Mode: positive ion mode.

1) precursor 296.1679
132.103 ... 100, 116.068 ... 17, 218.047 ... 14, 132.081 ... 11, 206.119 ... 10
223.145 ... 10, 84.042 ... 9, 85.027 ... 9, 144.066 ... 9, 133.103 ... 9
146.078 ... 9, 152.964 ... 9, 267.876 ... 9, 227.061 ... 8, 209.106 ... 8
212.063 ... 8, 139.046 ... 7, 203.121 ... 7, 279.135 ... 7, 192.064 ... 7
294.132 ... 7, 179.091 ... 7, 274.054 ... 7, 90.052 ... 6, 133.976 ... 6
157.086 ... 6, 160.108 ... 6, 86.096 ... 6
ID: Best ion formula, uncertain: C12H26NO7+. A better scan would help confirm this. Elutes at 0.7 min.

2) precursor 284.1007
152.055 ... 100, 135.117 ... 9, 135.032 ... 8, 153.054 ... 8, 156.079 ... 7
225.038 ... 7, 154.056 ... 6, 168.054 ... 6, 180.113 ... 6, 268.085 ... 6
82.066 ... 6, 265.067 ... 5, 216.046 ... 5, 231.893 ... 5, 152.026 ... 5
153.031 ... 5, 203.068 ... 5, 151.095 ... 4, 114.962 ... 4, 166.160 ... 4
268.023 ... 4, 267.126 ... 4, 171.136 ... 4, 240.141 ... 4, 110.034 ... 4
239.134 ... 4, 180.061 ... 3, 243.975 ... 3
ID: Likely formula C10H13N5O5 ([M+H]+, ion C10H14N5O5+). A better scan would help confirm this. Elutes at 0.9 min.
Candidates for C10H13N5O5 [M+H]+, with the chance of each: Guanosine, Nc1nc2c(ncn2C2OC(CO)C(O)C2O)c(=O)[nH]1 (8%); Nc1[nH]c(=O)nc2c1ncn2C1(O)C(O)COC1CO (3%); other (89%)

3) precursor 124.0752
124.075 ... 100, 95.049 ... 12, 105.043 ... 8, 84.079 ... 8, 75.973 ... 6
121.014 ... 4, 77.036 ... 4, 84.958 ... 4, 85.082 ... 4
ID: Tentatively 2-Hydroxybenzylamine, NCc1ccccc1O (C7H9NO, [M+H]+). Elutes at 0.5 min.

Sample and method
Sample origin: Homo sapiens
Acquired on: maXis impact HD
Preparation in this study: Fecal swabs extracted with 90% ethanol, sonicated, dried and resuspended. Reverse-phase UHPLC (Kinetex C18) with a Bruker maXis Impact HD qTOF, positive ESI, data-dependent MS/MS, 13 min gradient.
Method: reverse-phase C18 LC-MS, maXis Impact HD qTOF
Extract: 90% ethanol-water
Material: stool (fecal swab)
Title: American Gut Phase 1 - Metabolomics
